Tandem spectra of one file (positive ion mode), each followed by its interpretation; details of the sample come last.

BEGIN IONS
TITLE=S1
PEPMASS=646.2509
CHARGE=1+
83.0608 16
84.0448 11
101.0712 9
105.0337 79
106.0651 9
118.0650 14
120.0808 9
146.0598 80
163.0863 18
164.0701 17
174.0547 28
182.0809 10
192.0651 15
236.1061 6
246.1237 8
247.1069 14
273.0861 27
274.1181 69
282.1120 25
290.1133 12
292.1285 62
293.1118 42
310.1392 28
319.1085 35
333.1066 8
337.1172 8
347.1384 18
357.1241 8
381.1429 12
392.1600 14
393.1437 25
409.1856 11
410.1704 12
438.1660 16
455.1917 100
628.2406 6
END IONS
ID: Fragments with one fitting formula: 120.0808 C8H10N+, 118.0650 C8H8N+, 106.0651 C7H8N+, 84.0448 C4H6NO+, 83.0608 C4H7N2+. Tentative formulas, best first: C33H36N5O9+ (100% of fragment height). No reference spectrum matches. tR 5.5 min.

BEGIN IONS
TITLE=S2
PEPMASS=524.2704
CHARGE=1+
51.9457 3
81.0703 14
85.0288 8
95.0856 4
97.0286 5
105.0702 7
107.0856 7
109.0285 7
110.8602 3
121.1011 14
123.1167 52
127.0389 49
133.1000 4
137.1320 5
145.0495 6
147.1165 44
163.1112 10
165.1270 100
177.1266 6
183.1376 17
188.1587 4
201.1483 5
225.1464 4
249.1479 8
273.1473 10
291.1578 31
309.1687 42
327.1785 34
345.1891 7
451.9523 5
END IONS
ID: Fragment formulas: 183.1376 C11H19O2+, 165.1270 C11H17O+, 147.1165 C11H15+, 127.0389 C6H7O3+, 123.1167 C9H15+, 81.0703 C6H9+. Ion formula probably C23H42NO12+. Confidence 0.80. tR 5.7 min.

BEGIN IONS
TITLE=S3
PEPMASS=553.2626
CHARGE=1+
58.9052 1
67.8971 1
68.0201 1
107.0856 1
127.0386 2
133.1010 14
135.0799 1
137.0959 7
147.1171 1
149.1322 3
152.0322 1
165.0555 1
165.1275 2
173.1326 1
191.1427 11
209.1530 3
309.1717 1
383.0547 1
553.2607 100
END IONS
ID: Ion formula probably C26H42NaO11+. A better scan would help confirm this. Confidence 0.71. tR 5.8 min.

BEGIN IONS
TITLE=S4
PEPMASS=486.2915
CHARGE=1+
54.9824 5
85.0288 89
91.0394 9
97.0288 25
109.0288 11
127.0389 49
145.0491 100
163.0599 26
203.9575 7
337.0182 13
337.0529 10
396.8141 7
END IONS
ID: Peaks explained: 163.0599 C6H11O5+, 145.0491 C6H9O4+, 127.0389 C6H7O3+, 109.0288 C6H5O2+, 97.0288 C5H5O2+, 85.0288 C4H5O2+. [M+NH4]+ of C21H40O11; a weak lead is CCCCCCCCCOC1OC(CO)C(OC2OC(CO)C(O)C(O)C2O)C(O)C1O or something close to it. Class: Fatty Acyls. Confidence 0.51. tR 5.5 min.
Structure candidates for C21H40O11 [M+NH4]+, most likely first: CCCCCCCCCOC1OC(CO)C(OC2OC(CO)C(O)C(O)C2O)C(O)C1O (14%); none of these (86%)

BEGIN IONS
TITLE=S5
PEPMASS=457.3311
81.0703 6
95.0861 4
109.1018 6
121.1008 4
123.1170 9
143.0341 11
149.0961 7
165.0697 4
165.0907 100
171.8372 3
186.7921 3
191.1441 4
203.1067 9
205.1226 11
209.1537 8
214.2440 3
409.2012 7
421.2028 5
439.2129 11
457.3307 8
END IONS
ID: Ion formula probably C29H45O4+. Class: Prenol lipids. Confidence 0.82. tR 5.4 min.
Structure candidates for C29H44O4 [M+H]+, most likely first: CC(=CCCC(C)=CCCC1(C)CCc2c(C)c(O)c(C)c(C)c2O1)CCC=C(CO)CO (21%); CC(=CCCC1(C)CCc2c(C)c(O)c(C)c(C)c2O1)CCC=C(C)CCCC(C)C(=O)O (in silico) (7%); none of these (72%)

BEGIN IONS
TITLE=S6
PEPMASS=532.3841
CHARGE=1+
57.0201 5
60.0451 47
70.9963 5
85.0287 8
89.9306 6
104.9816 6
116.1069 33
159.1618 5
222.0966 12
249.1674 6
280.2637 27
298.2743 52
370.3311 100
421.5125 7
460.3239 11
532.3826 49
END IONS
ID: Precursor loses C6H10O5 to 370.3311. Fragment formulas: 370.3311 C22H44NO3+, 298.2743 C18H36NO2+, 60.0451 C2H6NO+. Ion formula probably C28H54NO8+. Confidence 0.81. tR 7.2 min.

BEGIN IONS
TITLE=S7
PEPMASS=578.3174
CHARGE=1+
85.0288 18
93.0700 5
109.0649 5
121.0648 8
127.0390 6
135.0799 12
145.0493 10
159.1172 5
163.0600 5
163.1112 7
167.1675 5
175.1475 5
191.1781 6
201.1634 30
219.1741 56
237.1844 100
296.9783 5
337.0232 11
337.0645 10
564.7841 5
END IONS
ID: Fragments: 237.1844 C15H25O2+, 219.1741 C15H23O+, 201.1634 C15H21+, 145.0493 C6H9O4+, 135.0799 C9H11O+, 85.0288 C4H5O2+. Likely formula C27H44O12 ([M+NH4]+, ion C27H48NO12+). Class: Prenol lipids. Confidence 0.72. tR 5.6 min.

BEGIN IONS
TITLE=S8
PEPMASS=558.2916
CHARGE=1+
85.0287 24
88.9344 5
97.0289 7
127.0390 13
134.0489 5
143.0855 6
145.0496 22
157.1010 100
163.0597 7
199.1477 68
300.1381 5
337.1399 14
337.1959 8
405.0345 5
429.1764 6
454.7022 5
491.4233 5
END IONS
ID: Fragments with one fitting formula: 157.1010 C12H13+, 145.0496 C6H9O4+, 127.0390 C6H7O3+, 97.0289 C5H5O2+, 85.0287 C4H5O2+. Formula: undetermined. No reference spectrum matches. tR 5.8 min.

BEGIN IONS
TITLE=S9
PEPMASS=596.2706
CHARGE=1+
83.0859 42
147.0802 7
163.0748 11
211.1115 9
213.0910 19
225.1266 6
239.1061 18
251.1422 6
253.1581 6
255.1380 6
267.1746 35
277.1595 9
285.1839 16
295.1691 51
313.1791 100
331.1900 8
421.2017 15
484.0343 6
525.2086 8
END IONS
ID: Ion formula probably C29H42NO12+. Confidence 0.70. tR 5.7 min.

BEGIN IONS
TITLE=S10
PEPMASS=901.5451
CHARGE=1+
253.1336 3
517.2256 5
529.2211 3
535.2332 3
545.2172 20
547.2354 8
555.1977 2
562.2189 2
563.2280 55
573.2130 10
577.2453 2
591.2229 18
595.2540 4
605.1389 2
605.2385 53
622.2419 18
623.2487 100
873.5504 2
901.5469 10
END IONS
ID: Main product ions: 623.2487 C35H35N4O7+, 563.2280 C33H31N4O5+. Ion formula probably C55H73N4O7+. Confidence 0.64. tR 7.7 min.
Structure candidates for C55H72N4O7 [M+H]+, most likely first: C=CC1=C(C)C2=NC1=CC1=NC(=C(CC)C1=CO)C=c1[nH]c3c(c1C)C(=O)C(O)(C(=O)OC)C=3C1=NC(=C2)C(C)C1CCC(=O)OCC=C(C)CCCC(C)CCCC(C)CCCC(C)C (50%); none of these (50%)

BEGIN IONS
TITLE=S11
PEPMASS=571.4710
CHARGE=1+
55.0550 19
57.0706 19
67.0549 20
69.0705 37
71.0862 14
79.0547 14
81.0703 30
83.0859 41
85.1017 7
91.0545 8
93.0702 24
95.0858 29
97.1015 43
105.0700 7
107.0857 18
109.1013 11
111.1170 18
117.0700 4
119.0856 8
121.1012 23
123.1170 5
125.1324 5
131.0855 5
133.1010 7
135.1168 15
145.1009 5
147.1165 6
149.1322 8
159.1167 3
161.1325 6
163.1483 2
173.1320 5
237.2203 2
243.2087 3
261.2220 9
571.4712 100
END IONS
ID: Fragment formulas: 97.1015 C7H13+, 83.0859 C6H11+, 69.0705 C5H9+. Ion formula probably C37H63O4+. tR 7.6 min.

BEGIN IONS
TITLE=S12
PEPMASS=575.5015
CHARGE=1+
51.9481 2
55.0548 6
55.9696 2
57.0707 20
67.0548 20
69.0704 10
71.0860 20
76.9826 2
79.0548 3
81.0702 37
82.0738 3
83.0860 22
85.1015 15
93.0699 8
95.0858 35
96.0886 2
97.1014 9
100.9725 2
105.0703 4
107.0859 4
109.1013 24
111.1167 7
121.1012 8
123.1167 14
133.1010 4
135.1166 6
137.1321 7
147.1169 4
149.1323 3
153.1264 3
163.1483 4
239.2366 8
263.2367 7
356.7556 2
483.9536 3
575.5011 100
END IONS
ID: Fragment formulas: 95.0858 C7H11+, 81.0702 C6H9+. Likely formula C37H68O5 ([M+H-H2O]+, ion C37H67O4+). Confidence 0.75. tR 7.6 min.

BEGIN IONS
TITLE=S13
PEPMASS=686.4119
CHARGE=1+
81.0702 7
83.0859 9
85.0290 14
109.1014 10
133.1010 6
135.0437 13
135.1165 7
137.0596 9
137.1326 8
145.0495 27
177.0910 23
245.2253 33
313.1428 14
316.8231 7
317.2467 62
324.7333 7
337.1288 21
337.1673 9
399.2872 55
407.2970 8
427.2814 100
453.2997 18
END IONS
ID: Fragments with one fitting formula: 145.0495 C6H9O4+, 137.1326 C10H17+, 109.1014 C8H13+, 85.0290 C4H5O2+, 83.0859 C6H11+. Formula: undetermined. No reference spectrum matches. tR 5.8 min.

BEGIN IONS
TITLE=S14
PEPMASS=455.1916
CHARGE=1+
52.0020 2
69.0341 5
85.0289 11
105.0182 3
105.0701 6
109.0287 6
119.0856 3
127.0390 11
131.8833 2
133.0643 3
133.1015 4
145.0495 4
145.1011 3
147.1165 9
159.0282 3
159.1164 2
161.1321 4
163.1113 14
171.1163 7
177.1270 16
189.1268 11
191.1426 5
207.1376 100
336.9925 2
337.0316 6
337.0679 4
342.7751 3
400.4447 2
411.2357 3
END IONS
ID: Peaks explained: 207.1376 C13H19O2+, 177.1270 C12H17O+, 163.1113 C11H15O+, 85.0289 C4H5O2+. Ion formula probably C22H31O10+. Confidence 0.80. tR 5.6 min.

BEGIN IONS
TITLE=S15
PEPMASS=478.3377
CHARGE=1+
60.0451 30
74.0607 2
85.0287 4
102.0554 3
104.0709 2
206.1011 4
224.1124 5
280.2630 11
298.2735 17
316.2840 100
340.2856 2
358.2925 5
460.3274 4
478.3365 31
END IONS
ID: Precursor loses C6H10O5 to 316.2840, C6H12O6 to 298.2735. Assigned ions: 316.2840 C18H38NO3+, 298.2735 C18H36NO2+, 280.2630 C18H34NO+, 60.0451 C2H6NO+. A weak lead: HexCer 18:0;O2, C24H47NO8, [M+H]+. Confidence 0.62. tR 6.4 min.

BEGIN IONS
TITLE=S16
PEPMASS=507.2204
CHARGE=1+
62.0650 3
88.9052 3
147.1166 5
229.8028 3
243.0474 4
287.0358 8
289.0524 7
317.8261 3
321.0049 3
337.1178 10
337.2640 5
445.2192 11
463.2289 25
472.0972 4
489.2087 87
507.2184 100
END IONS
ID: Fragments: 489.2087 C24H34NaO9+, 463.2289 C23H36NaO8+, 445.2192 C23H34NaO7+, 289.0524 C9H14NaO9+, 243.0474 C8H12NaO7+, 147.1166 C11H15+. Likely formula C24H36O10 ([M+Na]+, ion C24H36NaO10+). Confidence 0.72. tR 5.9 min.

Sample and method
Organism or sample type: Euphorbia jansenvillensis
Acquired on: Orbitrap Fusion
Material: stem
Setting: botanical garden, adult live plants
Study: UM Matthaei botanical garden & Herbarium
